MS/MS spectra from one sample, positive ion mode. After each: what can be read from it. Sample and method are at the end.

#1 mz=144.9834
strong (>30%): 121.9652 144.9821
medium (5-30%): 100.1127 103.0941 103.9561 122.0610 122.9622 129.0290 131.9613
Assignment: Best ion formula, uncertain: C5H2N2NaS+. A better scan would help confirm this. Much of the strong signal is not assigned to this ion. It comes off at 9.3 min.

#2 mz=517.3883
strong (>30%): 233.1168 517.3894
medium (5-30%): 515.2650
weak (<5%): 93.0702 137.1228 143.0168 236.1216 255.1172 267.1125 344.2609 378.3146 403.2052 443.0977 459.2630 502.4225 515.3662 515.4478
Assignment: C30H54NaO5+; most likely C30H54O5 as [M+Na]+. No structure assigned. A better scan would help confirm this. Confidence 0.81. It comes off at 8.6 min.
Fragment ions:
  517.3894 C30H54NaO5+ precursor
  378.3146 C24H42O3+•
  233.1168 C14H17O3+
  93.0702 C7H9+

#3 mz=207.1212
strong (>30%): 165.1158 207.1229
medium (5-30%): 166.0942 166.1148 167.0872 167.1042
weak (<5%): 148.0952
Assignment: Best ion formula, uncertain: C8H16N4NaO+. Another ion of the same compound would help confirm this. It comes off at 9.0 min.

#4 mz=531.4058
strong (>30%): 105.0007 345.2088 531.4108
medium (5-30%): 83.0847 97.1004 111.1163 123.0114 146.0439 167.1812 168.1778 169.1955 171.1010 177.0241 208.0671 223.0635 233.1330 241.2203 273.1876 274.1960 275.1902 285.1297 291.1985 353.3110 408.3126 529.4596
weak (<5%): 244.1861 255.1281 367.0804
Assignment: Likely CCCCCCCCCCCCOC(=O)CCSCCC(=O)OCCCCCCC(O)CCCCC or a close isomer (C30H58O5S, [M+H]+). Confidence 0.75. It comes off at 8.9 min.
Fragment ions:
  531.4108 C30H59O5S+ precursor
  345.2088 C18H33O4S+ (C12H26O lost)
  291.1985 C15H31O3S+
  273.1876 C15H29O2S+
  223.0635 C8H15O5S+
  171.1010 C9H15O3+
  169.1955 C12H25+
  123.0114 C3H7O3S+
  111.1163 C8H15+
  105.0007 C3H5O2S+
  97.1004 C7H13+
  83.0847 C6H11+
Chance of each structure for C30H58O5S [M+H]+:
  CCCCCCCCCCCCOC(=O)CCSCCC(=O)OCCCCCCC(O)CCCCC (31%)
  Didodecyl 3,3'-sulphinylbispropionate, CCCCCCCCCCCCOC(=O)CC[S+]([O-])CCC(=O)OCCCCCCCCCCCC (21%)
  something else (48%)

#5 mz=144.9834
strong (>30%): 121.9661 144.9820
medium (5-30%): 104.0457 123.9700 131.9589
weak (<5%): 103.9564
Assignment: Best ion formula, uncertain: C5H2N2NaS+. A better scan would help confirm this. Much of the strong signal is not assigned to this ion. It comes off at 9.2 min.

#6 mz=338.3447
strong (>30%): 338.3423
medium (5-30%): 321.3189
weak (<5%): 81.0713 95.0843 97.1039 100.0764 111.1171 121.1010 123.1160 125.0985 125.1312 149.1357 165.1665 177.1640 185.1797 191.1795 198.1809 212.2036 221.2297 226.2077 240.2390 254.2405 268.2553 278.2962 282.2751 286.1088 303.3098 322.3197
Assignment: Mass differences fit NH3 to 321.3189. Small ions: 125.1312 C9H17+, 121.1010 C9H13+, 111.1171 C8H15+, 100.0764 C5H10NO+. Formula: undetermined. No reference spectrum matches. It comes off at 8.3 min.

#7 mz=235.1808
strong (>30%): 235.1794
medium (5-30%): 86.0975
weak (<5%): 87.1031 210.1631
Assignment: Best ion formula, uncertain: C14H23N2O+. Confidence 0.64. It comes off at 8.8 min.
Fragment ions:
  235.1794 C14H23N2O+ precursor
  86.0975 C5H12N+ (C9H11NO lost)

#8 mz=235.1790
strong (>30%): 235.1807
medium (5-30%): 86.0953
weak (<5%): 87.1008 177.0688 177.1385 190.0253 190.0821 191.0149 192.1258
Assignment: C14H23N2O+; most likely C14H22N2O as [M+H]+. No structure assigned. Confidence 0.73. It comes off at 9.4 min.
Fragment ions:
  235.1807 C14H23N2O+ precursor
  177.1385 C11H17N2+ (C3H6O lost)
  86.0953 C5H12N+ (C9H11NO lost)

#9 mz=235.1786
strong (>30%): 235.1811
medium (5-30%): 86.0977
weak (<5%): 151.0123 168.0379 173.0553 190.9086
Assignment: Best ion formula, uncertain: C14H23N2O+. A better scan would help confirm this. It comes off at 9.7 min.

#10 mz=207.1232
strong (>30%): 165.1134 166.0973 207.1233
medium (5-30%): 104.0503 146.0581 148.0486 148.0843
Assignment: The ion is C10H15N4O+. A better scan would help confirm this. Confidence 0.94. It comes off at 9.4 min.
Fragment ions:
  207.1233 C10H15N4O+ precursor
  166.0973 C8H12N3O+ (C2H3N lost)
  165.1134 C8H13N4+ (C2H2O lost)
  146.0581 C7H6N4+•
  104.0503 C7H6N+ (C3H9N3O lost)

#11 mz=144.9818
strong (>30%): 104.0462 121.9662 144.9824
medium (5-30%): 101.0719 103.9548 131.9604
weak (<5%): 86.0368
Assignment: Likely inorganic or metal-containing ion. Confidence 0.80. It comes off at 9.2 min.

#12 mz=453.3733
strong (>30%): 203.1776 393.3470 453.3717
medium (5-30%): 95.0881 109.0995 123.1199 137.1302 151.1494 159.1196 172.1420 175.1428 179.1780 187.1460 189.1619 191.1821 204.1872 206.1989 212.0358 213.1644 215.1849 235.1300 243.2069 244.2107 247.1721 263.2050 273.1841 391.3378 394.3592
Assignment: Best ion formula, uncertain: C31H49O2+. A better scan would help confirm this. It comes off at 8.8 min.

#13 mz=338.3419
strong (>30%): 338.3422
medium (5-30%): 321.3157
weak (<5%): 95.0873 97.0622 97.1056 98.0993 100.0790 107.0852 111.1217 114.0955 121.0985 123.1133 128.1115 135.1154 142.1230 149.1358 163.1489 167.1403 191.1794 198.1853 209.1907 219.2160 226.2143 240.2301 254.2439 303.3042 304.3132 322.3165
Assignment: Likely the lipid FA 22:1 amide (C22H43NO, [M+H]+). It comes off at 8.3 min.

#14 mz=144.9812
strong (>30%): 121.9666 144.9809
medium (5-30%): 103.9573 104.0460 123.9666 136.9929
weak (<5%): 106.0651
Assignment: Likely inorganic or metal-containing ion. Confidence 0.80. It comes off at 9.8 min.

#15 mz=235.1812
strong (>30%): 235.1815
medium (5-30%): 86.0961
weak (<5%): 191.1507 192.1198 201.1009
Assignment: C14H23N2O+; most likely C14H22N2O as [M+H]+. No structure assigned. Confidence 0.83. It comes off at 8.7 min.
Fragment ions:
  235.1815 C14H23N2O+ precursor
  86.0961 C5H12N+ (C9H11NO lost)

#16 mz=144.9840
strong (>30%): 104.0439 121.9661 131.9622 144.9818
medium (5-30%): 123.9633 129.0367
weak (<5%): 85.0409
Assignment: Best ion formula, uncertain: C5H2N2NaS+. A better scan would help confirm this. Much of the strong signal is not assigned to this ion. It comes off at 9.0 min.

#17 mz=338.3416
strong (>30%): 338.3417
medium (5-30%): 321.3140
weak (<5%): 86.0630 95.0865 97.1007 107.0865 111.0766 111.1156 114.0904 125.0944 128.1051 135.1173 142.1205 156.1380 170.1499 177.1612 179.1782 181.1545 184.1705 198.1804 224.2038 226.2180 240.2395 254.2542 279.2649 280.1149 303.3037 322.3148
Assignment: C22H44NO+; most likely C22H43NO as [M+H]+. No structure assigned. Confidence 0.90. It comes off at 8.3 min.
Fragment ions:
  338.3417 C22H44NO+ precursor
  321.3140 C22H41O+ (NH3 lost)
  303.3037 C22H39+ (H2O + NH3 lost)
  226.2180 C14H28NO+ (C8H16 lost)
  184.1705 C11H22NO+ (C11H22 lost)
  179.1782 C13H23+ (C9H21NO lost)
  156.1380 C9H18NO+ (C13H26 lost)
  135.1173 C10H15+
  114.0904 C6H12NO+
  111.1156 C8H15+
  107.0865 C8H11+
  97.1007 C7H13+
  95.0865 C7H11+

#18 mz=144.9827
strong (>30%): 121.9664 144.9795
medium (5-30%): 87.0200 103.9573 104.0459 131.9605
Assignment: Likely inorganic or metal-containing ion. Confidence 0.80. It comes off at 9.5 min.

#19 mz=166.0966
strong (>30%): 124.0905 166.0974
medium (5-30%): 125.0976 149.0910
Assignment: Best ion formula, uncertain: C8H12N3O+. A better scan would help confirm this. It comes off at 8.4 min.

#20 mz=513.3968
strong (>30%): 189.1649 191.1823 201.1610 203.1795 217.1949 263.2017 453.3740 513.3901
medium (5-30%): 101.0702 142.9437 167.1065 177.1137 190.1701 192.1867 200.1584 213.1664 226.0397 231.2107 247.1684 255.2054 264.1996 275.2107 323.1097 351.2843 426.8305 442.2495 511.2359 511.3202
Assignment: Best ion formula, uncertain: C33H53O4+. It comes off at 8.8 min.

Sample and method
Organism or sample type: Homo sapiens
MS platform: maXis
Preparation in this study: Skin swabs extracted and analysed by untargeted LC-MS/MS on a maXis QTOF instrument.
Clinical group: psoriasis
Material: skin swab
Project: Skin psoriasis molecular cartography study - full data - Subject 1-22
